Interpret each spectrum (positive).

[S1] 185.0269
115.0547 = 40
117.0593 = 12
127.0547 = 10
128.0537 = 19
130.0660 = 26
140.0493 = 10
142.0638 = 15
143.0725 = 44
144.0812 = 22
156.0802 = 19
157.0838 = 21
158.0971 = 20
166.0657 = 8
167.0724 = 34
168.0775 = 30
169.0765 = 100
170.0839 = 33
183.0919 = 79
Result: No confident formula. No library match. It comes off at 284 s.

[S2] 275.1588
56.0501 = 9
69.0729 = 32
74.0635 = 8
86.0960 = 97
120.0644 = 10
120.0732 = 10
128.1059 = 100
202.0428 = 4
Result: Fragments with one fitting formula: 86.0960 C5H12N+, 56.0501 C3H6N+. No confident formula. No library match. It comes off at 284 s.

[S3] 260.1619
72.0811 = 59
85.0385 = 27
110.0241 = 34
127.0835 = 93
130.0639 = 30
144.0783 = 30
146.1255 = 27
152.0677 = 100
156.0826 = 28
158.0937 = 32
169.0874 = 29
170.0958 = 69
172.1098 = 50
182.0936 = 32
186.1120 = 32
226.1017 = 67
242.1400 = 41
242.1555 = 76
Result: Fragments with one fitting formula: 110.0241 C5H4NO2+, 72.0811 C4H10N+. No confident formula. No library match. It comes off at 285 s.

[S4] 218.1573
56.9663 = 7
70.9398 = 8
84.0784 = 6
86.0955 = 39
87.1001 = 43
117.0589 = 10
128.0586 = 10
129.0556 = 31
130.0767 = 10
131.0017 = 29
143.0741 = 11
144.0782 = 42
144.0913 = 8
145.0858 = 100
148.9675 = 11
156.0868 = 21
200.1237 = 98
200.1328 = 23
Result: Fragments with one fitting formula: 86.0955 C5H12N+. No confident formula. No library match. It comes off at 286 s.

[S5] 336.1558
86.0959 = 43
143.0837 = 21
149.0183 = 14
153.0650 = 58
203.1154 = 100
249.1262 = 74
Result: Fragments with one fitting formula: 86.0959 C5H12N+. Ranked ion formulas (unconfirmed): C16H22N3O5+ (80% of fragment height). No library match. It comes off at 286 s.

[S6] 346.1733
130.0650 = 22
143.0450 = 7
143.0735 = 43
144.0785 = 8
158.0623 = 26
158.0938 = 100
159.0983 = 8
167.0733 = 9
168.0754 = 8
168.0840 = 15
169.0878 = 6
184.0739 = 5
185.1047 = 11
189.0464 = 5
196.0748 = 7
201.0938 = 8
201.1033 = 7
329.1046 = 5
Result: Fragments with one fitting formula: 143.0450 C5H7N2O3+, 130.0650 C9H8N+. No confident formula. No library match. It comes off at 286 s.

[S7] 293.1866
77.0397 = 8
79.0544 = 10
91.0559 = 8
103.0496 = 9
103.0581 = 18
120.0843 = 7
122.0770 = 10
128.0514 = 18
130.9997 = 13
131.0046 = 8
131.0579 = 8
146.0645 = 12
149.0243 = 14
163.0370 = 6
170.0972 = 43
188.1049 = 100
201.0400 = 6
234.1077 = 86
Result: Fragments with one fitting formula: 103.0496 C3H7N2O2+, 79.0544 C6H7+, 77.0397 C6H5+. No confident formula. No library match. It comes off at 288 s.

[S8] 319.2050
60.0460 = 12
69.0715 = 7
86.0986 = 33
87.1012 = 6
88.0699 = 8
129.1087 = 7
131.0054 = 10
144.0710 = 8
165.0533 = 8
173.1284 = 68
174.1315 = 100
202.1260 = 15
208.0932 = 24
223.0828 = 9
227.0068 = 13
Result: Ion formula probably C14H28N3O5+. What was isolated is the M+1 isotope of that ion. It comes off at 288 s.

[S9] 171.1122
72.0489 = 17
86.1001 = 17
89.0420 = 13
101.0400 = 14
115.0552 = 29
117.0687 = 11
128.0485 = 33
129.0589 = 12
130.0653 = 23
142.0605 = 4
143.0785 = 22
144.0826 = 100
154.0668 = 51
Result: Ion formula probably C8H15N2O2+. Much of the strong signal is not assigned to this ion. It comes off at 290 s.

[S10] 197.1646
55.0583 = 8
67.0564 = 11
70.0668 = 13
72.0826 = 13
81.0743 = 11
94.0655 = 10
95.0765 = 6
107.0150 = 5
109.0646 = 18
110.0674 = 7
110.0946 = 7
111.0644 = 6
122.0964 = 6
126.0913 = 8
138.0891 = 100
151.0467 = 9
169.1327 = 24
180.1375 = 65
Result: Likely formula C11H20N2O ([M+H]+, ion C11H21N2O+). Much of the strong signal is not assigned to this ion. It comes off at 290 s.

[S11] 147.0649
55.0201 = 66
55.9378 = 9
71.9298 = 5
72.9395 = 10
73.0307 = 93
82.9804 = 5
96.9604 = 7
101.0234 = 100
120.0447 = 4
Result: Mass differences fit C2H6O to 101.0234. Fragments with one fitting formula: 101.0234 C4H5O3+. No confident formula. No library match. It comes off at 292 s.

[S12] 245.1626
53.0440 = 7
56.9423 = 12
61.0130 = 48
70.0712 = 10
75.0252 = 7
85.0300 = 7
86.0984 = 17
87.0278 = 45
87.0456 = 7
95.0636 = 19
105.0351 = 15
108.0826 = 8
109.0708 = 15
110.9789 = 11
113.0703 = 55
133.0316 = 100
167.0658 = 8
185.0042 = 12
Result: Composition C13H22N2NaO+; not identified further. Another ion of the same compound would help confirm this. Much of the strong signal is not assigned to this ion. It comes off at 293 s.

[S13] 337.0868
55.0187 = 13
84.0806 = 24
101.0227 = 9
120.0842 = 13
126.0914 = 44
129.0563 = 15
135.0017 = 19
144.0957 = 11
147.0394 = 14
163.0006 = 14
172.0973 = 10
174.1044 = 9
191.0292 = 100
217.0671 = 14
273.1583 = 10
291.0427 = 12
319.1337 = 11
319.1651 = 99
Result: Mass differences fit C6H10O4 to 191.0292. Fragments with one fitting formula: 84.0806 C5H10N+, 55.0187 C3H3O+. No confident formula. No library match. It comes off at 294 s.

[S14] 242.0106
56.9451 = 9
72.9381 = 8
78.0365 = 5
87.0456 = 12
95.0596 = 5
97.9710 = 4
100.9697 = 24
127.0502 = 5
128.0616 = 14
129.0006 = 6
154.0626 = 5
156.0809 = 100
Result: No confident formula. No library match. It comes off at 295 s.

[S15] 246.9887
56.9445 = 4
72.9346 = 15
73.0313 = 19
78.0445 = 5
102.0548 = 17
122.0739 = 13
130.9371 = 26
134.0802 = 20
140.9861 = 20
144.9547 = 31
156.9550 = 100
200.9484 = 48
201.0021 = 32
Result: Mass differences fit C2H6O to 200.9484. No confident formula. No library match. It comes off at 295 s.

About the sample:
Source given for the study: vinegar
MS platform: Agilent 5977B,  TripleTOF5600
Sample: material: commercial vinegar
Study: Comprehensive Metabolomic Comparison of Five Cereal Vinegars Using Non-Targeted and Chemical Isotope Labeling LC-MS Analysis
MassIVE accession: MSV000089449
